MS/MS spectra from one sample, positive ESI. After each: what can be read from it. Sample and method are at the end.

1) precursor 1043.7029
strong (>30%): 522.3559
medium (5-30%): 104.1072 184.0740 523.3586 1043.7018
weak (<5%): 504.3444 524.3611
Composition C52H105N2O14P2+; not identified further. Much of the strong signal is not assigned to this ion. RT 227 s.

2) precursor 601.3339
strong (>30%): 341.3044 [C21H41O3+]
medium (5-30%): 95.0854 [C7H11+] 155.0110 [C3H8O5P+] 173.0199 [C3H10O6P+] 342.3072
weak (<5%): 98.9836 [H4O4P+] 104.1055 109.0987 156.0132 163.0574 261.0398 [C13H9O6+] 267.2653 335.0684 343.3094
Likely the lipid LPI 18:0 (C27H53O12P, [M+H]+). A better scan would help confirm this. Confidence 0.71. RT 228 s.

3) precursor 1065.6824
strong (>30%): 104.1071 [C5H14NO+] 485.2628 544.3354 545.3385
medium (5-30%): 86.0943 104.0919 128.1040 139.1229 [C8H15N2+] 160.0484 184.0740 310.3224 359.9631 433.7658 464.3139 473.2635 486.1778 486.2718 487.2619 490.5432 508.3733 510.3372 518.3153 522.3540 523.3563 532.3430 546.3394 549.1630 1065.6747 [precursor]
Composition C52H104N2NaO14P2+; not identified further. Class: Glycerophospholipids. Another ion of the same compound would help confirm this. Confidence 0.91. RT 235 s.

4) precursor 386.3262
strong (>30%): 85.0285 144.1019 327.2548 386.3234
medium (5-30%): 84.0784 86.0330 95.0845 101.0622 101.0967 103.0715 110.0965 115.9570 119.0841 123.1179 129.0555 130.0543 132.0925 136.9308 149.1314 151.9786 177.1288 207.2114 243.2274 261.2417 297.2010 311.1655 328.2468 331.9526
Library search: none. No formula scored well. Fragments with one fitting formula: 144.1019 C7H14NO2+, 110.0965 C7H12N+, 85.0285 C4H5O2+. RT 241 s.

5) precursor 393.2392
strong (>30%): 98.9850 [H4O4P+] 155.0096 [C3H8O5P+]
medium (5-30%): 85.0323 95.0862 [C7H11+] 97.1024 116.9918 123.1072 136.9998 [C3H6O4P+] 239.2385
weak (<5%): 79.0575 83.0879 105.0694 [C8H9+] 109.0854 109.1027 110.0567 113.0009 119.0862 [C9H11+] 124.1213 149.1363 156.0192 167.0359 202.1069 221.2145 231.1963 241.0489 317.1762 341.2650 377.2776
Best ion formula, uncertain: C19H38O6P+. A better scan would help confirm this. Confidence 0.83. RT 245 s.

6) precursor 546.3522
strong (>30%): 146.9817 [C2H5NaO4P+] 341.3047 [C21H41O3+] 487.2790 [C23H45NaO7P+ (loss of C3H9N)]
medium (5-30%): 86.0966 [C5H12N+] 95.0865 104.1072 [C5H14NO+] 164.9930 [C2H7NaO5P+] 184.0731 342.3077 343.3066 488.2826 546.3539 [precursor]
weak (<5%): 85.1003 91.0537 111.1187 123.1206 125.0036 137.1328 176.9890 226.9408 267.2654 285.2752 287.2890 363.2877 364.2923 461.2672 489.2858
Likely the lipid LPC 18:0 (C26H54NO7P, [M+Na]+). Confidence 0.76. RT 250 s.

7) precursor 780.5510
strong (>30%): 146.9823 184.0739 [C5H15NO4P+]
medium (5-30%): 86.0963 [C5H12N+] 91.0557 147.9862 164.9914 263.2385 465.2374 [C25H38O6P+] 467.2640 496.3414 524.3112 [C28H47NO6P+] 575.5006 [C37H67O4+] 576.5186 577.5094 597.4874 [C39H65O4+ (loss of C5H14NO4P)] 598.4910 599.4384 599.4926 721.4769 [C41H70O8P+ (loss of C3H9N)] 722.4796 723.4937 [C41H72O8P+ (loss of C3H7N)] 780.5511 [precursor]
weak (<5%): 95.0847 [C7H11+] 165.1597 215.9156 316.1985 697.1212 778.4297
Ion C44H79NO8P+, likely [M+H]+ of C44H78NO8P; structure open. Class: Glycerophospholipids. A better scan would help confirm this. Confidence 0.90. RT 254 s.

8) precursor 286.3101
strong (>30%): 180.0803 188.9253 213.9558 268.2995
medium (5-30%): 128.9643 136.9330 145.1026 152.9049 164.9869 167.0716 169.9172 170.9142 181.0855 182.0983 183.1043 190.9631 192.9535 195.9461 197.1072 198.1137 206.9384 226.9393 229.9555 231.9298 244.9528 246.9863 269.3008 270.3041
Composition C18H40NO+; not identified further. Much of the strong signal is not assigned to this ion. RT 256 s.

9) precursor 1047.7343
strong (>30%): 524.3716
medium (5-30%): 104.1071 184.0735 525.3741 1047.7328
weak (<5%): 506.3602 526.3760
Composition C52H109N2O14P2+; not identified further. Much of the strong signal is not assigned to this ion. RT 258 s.

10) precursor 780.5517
strong (>30%): 146.9830 [C4H4O4P+] 184.0732 597.4822 599.4978 [C37H68NaO4+ (loss of C5H12NO4P)] 721.4759 [C39H71NaO8P+ (loss of C3H9N)] 780.5482 [precursor]
medium (5-30%): 86.0966 [C5H12N+] 95.0853 [C7H11+] 109.1001 [C8H13+] 121.1028 147.9829 149.1265 164.9936 265.2534 575.5015 576.5043 577.5131 578.5204 598.4837 600.5063 [C33H72NNaO4P+ (loss of C9H8O4)] 722.4733 [C38H70NNaO8P+ (loss of C4H10)] 723.4858 724.4945
weak (<5%): 133.0969 137.1332 [C10H17+] 245.2224 465.2344 503.3371
Tentatively the lipid PC 34:2 (C42H80NO8P, [M+Na]+). Confidence 0.58. RT 265 s.

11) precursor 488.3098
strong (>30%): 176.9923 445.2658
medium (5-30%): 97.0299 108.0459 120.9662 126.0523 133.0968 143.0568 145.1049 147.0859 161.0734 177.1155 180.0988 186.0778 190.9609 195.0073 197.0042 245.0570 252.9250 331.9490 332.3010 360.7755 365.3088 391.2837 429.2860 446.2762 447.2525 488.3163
Composition C23H48NNaO6P+; not identified further. RT 271 s.

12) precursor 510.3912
strong (>30%): 104.1073 [C5H14NO+] 184.0739 [C5H15NO4P+] 510.3896 [precursor]
medium (5-30%): 86.0959 [C5H12N+] 105.1110 125.0005 [C2H6O4P+] 166.0647 185.0789 240.0990 [C8H19NO5P+]
weak (<5%): 98.9676 98.9866 104.0031 125.0223 133.0600 155.0123 155.1884 158.0293 167.9802 181.0260 [C5H10O5P+] 181.1023 246.9028 262.9056 283.1180 336.3322 337.1659 367.3212 [C23H43O3+ (loss of C3H14NO3P)] 368.3220 508.3780
Ion C26H57NO6P+, likely [M+H]+ of C26H56NO6P; structure open. A better scan would help confirm this. Confidence 0.76. RT 272 s.

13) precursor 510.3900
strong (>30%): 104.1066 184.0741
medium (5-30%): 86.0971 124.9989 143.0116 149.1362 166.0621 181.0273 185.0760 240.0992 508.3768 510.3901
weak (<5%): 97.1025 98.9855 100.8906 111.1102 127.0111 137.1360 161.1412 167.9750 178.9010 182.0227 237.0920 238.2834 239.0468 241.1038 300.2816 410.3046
Composition C26H57NO6P+; not identified further. RT 274 s.

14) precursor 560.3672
strong (>30%): 104.1071 [C5H14NO+] 501.2931 [C24H47NaO7P+ (loss of C3H9N)]
medium (5-30%): 146.9822 [C2H5NaO4P+] 299.2956 355.3209 [C22H43O3+] 356.3231 457.2613 502.2487 502.2971 503.2983 560.3695 [precursor]
weak (<5%): 87.9660 95.0821 109.0905 111.1165 127.0380 164.9935 172.0690 184.0733 237.0774 263.0996 287.1567 321.1218 326.2343 429.1667 458.2741 479.3397 557.8590
Tentatively the lipid LPC 19:0 (C27H56NO7P, [M+Na]+). Confidence 0.54. RT 276 s.

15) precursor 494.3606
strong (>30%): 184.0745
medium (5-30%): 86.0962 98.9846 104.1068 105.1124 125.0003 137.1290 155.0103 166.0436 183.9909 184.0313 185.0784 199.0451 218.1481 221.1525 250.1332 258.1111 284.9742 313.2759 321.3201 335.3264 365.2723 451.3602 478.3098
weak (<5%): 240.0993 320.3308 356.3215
Ion C25H53NO6P+, likely [M+H]+ of C25H52NO6P; structure open. RT 284 s.

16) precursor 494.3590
strong (>30%): 184.0731 [C5H15NO4P+]
medium (5-30%): 86.0972 [C5H12N+] 97.0946 104.1081 119.0798 125.0006 143.0113 147.1125 155.0174 172.0637 184.0185 185.0684 199.0135 220.9986 246.1088 [C7H21NO6P+] 313.2704 320.3322 321.3382 334.2819 338.3449 339.3405 363.1479 392.0760 428.7500 492.3508
weak (<5%): 355.3203 [C22H43O3+ (loss of C3H10NO3P)]
Best ion formula, uncertain: C25H53NO6P+. Confidence 0.80. RT 285 s.

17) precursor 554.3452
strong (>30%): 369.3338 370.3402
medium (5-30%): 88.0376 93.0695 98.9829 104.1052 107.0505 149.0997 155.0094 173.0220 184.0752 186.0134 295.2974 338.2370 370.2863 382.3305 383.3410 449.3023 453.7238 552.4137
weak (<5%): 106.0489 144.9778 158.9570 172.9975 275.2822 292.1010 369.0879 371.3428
Best ion formula, uncertain: C26H53NO9P+. A better scan would help confirm this. RT 290 s.

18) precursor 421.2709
strong (>30%): 98.9839 [H4O4P+] 155.0106 [C3H8O5P+]
medium (5-30%): 93.0715 95.0860 [C7H11+] 109.1018 [C8H13+] 119.0502 123.0431 [C7H7O2+] 123.1164 [C9H15+] 125.0005 [C2H6O4P+] 136.0751 137.0791 147.0452 165.0551 [C9H9O3+] 173.0238 182.0807
weak (<5%): 111.1187 137.0006 149.1217 156.0092 163.0137 166.0608 183.0830 187.1498 226.8931 316.1703 319.1944 360.1904 411.0780
Ion C21H42O6P+, likely [M+H]+ of C21H41O6P; structure open. A better scan would help confirm this. Confidence 0.71. RT 299 s.

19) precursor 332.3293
strong (>30%): 91.0538 [C7H7+] 240.2679 [C16H34N+ (loss of C7H8)] 332.3303 [precursor]
medium (5-30%): 91.8769 92.0603 103.0524 107.0857 [C8H11+] 119.0886 136.1143 149.0554 163.0606 205.1050 240.2091 241.2719 242.8124 282.3148 [C19H40N+ (loss of C4H2)]
Composition C23H42N+; not identified further. Class: Benzene and substituted derivatives. A better scan would help confirm this. Confidence 0.98. RT 300 s.

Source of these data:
Sample origin: Mus musculus
Instrument: impact
This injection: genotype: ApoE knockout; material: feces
Study: ApoE-Knockout Mice Hypoxia Antibiotics
Tags: Fecal, Mouse, Hypoxia
